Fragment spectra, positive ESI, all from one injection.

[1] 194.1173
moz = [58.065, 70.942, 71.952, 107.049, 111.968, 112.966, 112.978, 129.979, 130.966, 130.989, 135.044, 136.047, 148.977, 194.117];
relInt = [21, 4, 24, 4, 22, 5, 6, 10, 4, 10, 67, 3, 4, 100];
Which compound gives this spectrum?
Fragment formulas: 135.044 C8H7O2+, 58.065 C3H8N+. Ion C11H16NO2+, likely [M]+ of C11H16NO2; structure open. (p = 0.81). It comes off at 5.4 min.
Chance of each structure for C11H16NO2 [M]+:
  (4-carboxyphenyl)methyl-trimethylazanium, C[N+](C)(C)Cc1ccc(C(=O)O)cc1 (0.48)
  (3-carboxyphenyl)methyl-trimethylazanium, C[N+](C)(C)Cc1cccc(C(=O)O)c1 (0.03)
  not listed (0.49)

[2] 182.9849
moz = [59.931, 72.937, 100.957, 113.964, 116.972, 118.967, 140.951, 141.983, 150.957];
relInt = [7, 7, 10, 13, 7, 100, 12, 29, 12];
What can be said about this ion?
Likely inorganic or metal-containing ion. (p = 0.80). It comes off at 5.2 min.

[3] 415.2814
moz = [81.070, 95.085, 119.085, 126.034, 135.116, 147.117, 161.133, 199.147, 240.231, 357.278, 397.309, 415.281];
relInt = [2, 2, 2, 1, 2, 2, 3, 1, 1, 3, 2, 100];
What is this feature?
Fragment formulas: 357.278 C24H37O2+, 161.133 C12H17+, 147.117 C11H15+, 135.116 C10H15+. Tentatively Deoxycholic acid, CC(CCC(=O)O)C1CCC2C3CCC4CC(O)CCC4(C)C3CC(O)C12C (C24H40O4, [M+Na]+). Class: Steroids and steroid derivatives. (p = 0.61). It comes off at 5.1 min.
Chance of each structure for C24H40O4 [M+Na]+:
  Deoxycholic acid, CC(CCC(=O)O)C1CCC2C3CCC4CC(O)CCC4(C)C3CC(O)C12C (0.61)
  11beta,12beta-Dihydroxy-5beta-cholan-24-oic Acid, CC(CCC(=O)O)C1CCC2C3CCC4CCCCC4(C)C3C(O)C(O)C12C (0.05)
  CC(CCC(=O)O)C1CCC2C3CCC4CC(O)CCC4(C)C3C(O)CC12C (0.05)
  CC(CCC(=O)O)C1CC(O)C2C3CCC4CC(O)CCC4(C)C3CCC12C (0.05)
  Avideoxycholic acid, CC(CCC(=O)O)C1C(O)CC2C3CCC4CC(O)CCC4(C)C3CCC21C (0.05)
  not listed (0.19)

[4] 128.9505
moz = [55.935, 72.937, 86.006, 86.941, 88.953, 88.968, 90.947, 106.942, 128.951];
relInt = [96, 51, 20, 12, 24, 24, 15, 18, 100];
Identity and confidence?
Likely inorganic or metal-containing ion. (p = 0.80). It comes off at 5.2 min.

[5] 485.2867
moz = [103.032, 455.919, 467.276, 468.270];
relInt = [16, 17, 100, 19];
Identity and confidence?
Best ion formula, uncertain: C27H42NaO6+. (p = 0.90). It comes off at 4.7 min.
Chance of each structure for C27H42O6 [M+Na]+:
  shidasterone, CC1(C)CCC(C(C)(O)C2CCC3(O)C4=CC(=O)C5CC(O)C(O)CC5(C)C4CCC23C)O1 (0.33)
  CC(C)(O)CCC(O)C(C)(O)C1CCC2(C)C1=CCC1C2=CC(=O)C2CC(O)C(O)CC21C (0.04)
  not listed (0.63)

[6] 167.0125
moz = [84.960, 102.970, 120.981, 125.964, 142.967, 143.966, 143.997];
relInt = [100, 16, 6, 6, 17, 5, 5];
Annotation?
Likely inorganic or metal-containing ion. (p = 0.80). It comes off at 4.7 min.

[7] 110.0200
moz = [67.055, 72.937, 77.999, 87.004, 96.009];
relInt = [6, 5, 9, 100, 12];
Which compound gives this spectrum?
Reads as magnesium adduct ion (MgC2H4N3O+). A better scan would help confirm this. (p = 0.90). It comes off at 5.0 min.

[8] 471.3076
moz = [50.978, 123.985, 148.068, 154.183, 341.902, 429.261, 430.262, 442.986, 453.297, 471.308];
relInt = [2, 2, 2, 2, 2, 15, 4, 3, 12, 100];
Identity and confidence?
Best ion formula, uncertain: C27H44NaO5+. A better scan would help confirm this. (p = 0.76). It comes off at 4.9 min.

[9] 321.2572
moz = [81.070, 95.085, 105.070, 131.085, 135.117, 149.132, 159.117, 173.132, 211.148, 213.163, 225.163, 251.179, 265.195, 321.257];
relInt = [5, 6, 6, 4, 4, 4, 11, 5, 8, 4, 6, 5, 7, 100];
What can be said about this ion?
Best ion formula, uncertain: C24H33+. A better scan would help confirm this. (p = 0.85). It comes off at 5.1 min.
Chance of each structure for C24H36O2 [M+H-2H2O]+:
  CC12CCC(O)CC1=CC(O)C1C2CCC2(C)C(C3=CCCC3)CCC12 (0.26)
  CC#CC(C)(O)C1CCC2C3CC=C4CC(O)CCC4(C)C3CCC21C (0.05)
  CC12CCC(C3=CCCC3)CC1=CC(O)C1C2CCC2(C)C(O)CCC12 (0.05)
  C=CCC1(O)CC2C3CC=C4CC(O)CCC4(C)C3CCC2(C)C1=CC (0.03)
  not listed (0.61)

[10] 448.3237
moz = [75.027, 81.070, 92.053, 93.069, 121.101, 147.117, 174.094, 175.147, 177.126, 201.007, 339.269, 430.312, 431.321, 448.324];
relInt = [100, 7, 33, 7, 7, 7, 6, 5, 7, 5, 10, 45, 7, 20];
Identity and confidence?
Assigned ions: 430.312 C27H44NOS+, 339.269 C24H35O+, 147.117 C11H15+, 121.101 C9H13+, 92.053 C3H10NS+, 75.027 C3H7S+. Best ion formula, uncertain: C27H46NO2S+. (p = 0.58). It comes off at 5.3 min.
Chance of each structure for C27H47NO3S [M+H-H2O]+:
  CSCCNC(=O)CCC(C)C1CCC2C3C(O)CC4CC(O)CCC4(C)C3CCC12C (0.41)
  CSCCNC(=O)CCC(C)C1CCC2C3CCC4CC(O)CCC4(C)C3CC(O)C12C (0.05)
  not listed (0.54)

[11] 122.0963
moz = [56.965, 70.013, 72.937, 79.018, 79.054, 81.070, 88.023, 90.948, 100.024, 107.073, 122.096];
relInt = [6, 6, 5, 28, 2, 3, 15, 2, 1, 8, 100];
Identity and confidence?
Assigned ions: 81.070 C6H9+, 79.054 C6H7+. Ion C8H12N+, likely [M+H]+ of C8H11N; structure open. It comes off at 4.9 min.

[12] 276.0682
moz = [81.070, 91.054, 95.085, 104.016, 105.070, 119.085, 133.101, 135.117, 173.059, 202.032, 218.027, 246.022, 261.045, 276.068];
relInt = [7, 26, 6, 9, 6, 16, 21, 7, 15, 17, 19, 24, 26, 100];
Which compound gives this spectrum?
Main product ions: 246.022 C12H8NO3S+, 218.027 C11H8NO2S+, 202.032 C11H8NOS+, 173.059 C11H9O2+, 119.085 C9H11+, 91.054 C7H7+. Ion C14H14NO3S+, likely [M+H]+ of C14H13NO3S; structure open. (p = 0.71). It comes off at 4.7 min.

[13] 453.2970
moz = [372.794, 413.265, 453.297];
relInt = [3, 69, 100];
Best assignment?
Best ion formula, uncertain: C27H42NaO4+. Another ion of the same compound would help confirm this. (p = 0.76). It comes off at 5.3 min.

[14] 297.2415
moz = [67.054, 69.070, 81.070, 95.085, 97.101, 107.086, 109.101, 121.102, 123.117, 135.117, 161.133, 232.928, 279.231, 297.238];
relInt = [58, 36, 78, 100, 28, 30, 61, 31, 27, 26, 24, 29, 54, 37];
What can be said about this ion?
Fragment formulas: 109.101 C8H13+, 95.085 C7H11+, 81.070 C6H9+, 67.054 C5H7+. A weak lead: FA 18:1;O2, C18H34O4, [M+H-H2O]+. (p = 0.55). It comes off at 5.3 min.

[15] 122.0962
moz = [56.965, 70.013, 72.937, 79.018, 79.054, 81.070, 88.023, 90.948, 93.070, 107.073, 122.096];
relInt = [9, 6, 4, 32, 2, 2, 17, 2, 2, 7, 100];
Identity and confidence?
Peaks explained: 93.070 C7H9+, 81.070 C6H9+. Ion C8H12N+, likely [M+H]+ of C8H11N; structure open. It comes off at 5.3 min.

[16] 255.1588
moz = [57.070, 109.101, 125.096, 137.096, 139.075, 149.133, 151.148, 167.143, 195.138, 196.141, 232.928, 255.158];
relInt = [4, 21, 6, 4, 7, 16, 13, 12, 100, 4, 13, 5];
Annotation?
Peaks explained: 195.138 C12H19O2+, 149.133 C11H17+, 109.101 C8H13+. Ion C14H23O4+, likely [M+H]+ of C14H22O4; structure open. (p = 0.89). It comes off at 4.8 min.

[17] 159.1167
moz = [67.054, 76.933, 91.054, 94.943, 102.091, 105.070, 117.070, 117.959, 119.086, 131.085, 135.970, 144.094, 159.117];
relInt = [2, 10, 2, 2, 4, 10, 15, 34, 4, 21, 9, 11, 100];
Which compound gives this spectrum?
Ion C12H15+, likely [M+H-H2O]+ of C12H16O; structure open. A better scan would help confirm this. (p = 0.73). It comes off at 5.3 min.
Chance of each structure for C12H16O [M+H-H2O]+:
  1,6-dimethyl-3,4-dihydro-2H-naphthalen-1-ol, Cc1ccc2c(c1)CCCC2(C)O (0.08)
  4,6-dimethyl-1,2,3,4-tetrahydronaphthalen-1-ol, Cc1ccc2c(c1)C(C)CCC2O (0.08)
  2,2,4-trimethyl-1,3-dihydroinden-1-ol, Cc1cccc2c1CC(C)(C)C2O (0.04)
  2,2,6-trimethyl-1,3-dihydroinden-1-ol, Cc1ccc2c(c1)C(O)C(C)(C)C2 (0.03)
  not listed (0.77)

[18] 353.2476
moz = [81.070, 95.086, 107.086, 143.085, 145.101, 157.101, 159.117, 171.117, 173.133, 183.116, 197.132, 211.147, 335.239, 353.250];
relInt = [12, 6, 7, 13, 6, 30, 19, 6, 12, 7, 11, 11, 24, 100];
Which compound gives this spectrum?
Low-mass fragments fit 173.133 C13H17+, 159.117 C12H15+, 157.101 C12H13+, 143.085 C11H11+, 81.070 C6H9+. It comes off at 4.9 min.

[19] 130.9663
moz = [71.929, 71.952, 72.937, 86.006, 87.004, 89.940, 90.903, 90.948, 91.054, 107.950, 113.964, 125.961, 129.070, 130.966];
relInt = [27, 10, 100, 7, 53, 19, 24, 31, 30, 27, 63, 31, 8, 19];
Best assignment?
Likely inorganic or metal-containing ion. (p = 0.80). It comes off at 5.0 min.

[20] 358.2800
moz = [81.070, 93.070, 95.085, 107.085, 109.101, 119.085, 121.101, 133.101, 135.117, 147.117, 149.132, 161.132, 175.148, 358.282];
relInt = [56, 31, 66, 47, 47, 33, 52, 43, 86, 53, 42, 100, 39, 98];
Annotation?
Low-mass fragments fit 147.117 C11H15+, 135.117 C10H15+, 121.101 C9H13+, 95.085 C7H11+, 81.070 C6H9+. It comes off at 5.0 min.

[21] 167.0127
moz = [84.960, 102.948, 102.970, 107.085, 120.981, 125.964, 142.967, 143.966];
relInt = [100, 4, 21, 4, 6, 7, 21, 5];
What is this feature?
Likely inorganic or metal-containing ion. (p = 0.80). It comes off at 5.2 min.

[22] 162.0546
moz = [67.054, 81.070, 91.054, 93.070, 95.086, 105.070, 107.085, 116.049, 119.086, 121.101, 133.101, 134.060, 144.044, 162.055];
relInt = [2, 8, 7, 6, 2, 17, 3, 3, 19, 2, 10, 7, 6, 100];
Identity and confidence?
Fragments: 134.060 C8H8NO+, 91.054 C7H7+. Ion C9H8NO2+, likely [M+H]+ of C9H7NO2; structure open. It comes off at 5.2 min.

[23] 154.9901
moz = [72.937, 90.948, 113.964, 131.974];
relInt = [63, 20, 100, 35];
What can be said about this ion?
Likely inorganic or metal-containing ion. (p = 0.80). It comes off at 5.0 min.

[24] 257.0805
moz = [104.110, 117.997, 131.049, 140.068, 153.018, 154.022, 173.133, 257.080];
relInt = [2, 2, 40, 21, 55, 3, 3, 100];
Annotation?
Main product ions: 153.018 C7H5O4+, 131.049 C9H7O+. Ion C15H13O4+, likely [M+H]+ of C15H12O4; structure open. (p = 0.98). It comes off at 5.0 min.
Chance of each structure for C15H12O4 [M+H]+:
  O=C1CC(=C2C=CCC=C2)Oc2cc(O)cc(O)c21 (in silico) (0.10)
  Pinocembrin chalcone, O=C(C=Cc1ccccc1)c1c(O)cc(O)cc1O (0.07)
  not listed (0.83)

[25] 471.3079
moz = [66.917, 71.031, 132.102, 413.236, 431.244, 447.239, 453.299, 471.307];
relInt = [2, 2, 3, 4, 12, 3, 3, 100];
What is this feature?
Best ion formula, uncertain: C27H44NaO5+. A better scan would help confirm this. It comes off at 5.3 min.

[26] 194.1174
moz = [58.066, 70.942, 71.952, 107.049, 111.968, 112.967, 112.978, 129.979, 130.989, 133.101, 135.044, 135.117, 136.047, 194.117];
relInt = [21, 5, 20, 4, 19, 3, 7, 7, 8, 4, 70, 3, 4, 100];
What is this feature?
Fragment formulas: 135.044 C8H7O2+, 133.101 C10H13+, 107.049 C7H7O+, 58.066 C3H8N+. Ion C11H16NO2+, likely [M]+ of C11H16NO2; structure open. (p = 0.80). It comes off at 4.7 min.
Chance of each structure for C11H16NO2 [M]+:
  (4-carboxyphenyl)methyl-trimethylazanium, C[N+](C)(C)Cc1ccc(C(=O)O)cc1 (0.48)
  (3-carboxyphenyl)methyl-trimethylazanium, C[N+](C)(C)Cc1cccc(C(=O)O)c1 (0.03)
  not listed (0.49)

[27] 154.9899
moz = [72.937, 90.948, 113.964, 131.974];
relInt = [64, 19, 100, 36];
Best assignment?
Likely inorganic or metal-containing ion. (p = 0.80). It comes off at 5.4 min.

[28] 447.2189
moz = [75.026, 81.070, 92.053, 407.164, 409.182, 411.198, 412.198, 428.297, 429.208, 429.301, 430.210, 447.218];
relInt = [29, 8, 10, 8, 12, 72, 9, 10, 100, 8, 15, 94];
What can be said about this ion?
Ranked ion formulas (unconfirmed): C25H35O5S+ 0.25. Losses from the precursor: H2O to 429.208, 2 H2O to 411.198. Low-mass fragments fit 81.070 C6H9+. It comes off at 5.1 min.

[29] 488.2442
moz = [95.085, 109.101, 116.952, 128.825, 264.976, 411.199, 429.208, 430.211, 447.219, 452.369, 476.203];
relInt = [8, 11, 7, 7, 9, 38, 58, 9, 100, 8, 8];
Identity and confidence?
Low-mass fragments fit 109.101 C8H13+, 95.085 C7H11+. It comes off at 5.2 min.

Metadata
Organism: Rattus norvegicus
Mass spectrometer: Q Exactive
Preparation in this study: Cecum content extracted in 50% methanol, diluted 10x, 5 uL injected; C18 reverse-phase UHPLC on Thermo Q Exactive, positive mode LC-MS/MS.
Setting: site NY
Extract: 50% MeOH
Material: cecum
Method: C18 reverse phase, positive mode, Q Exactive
Study: CMI - SEED - Cecum Metabolomics
Accession: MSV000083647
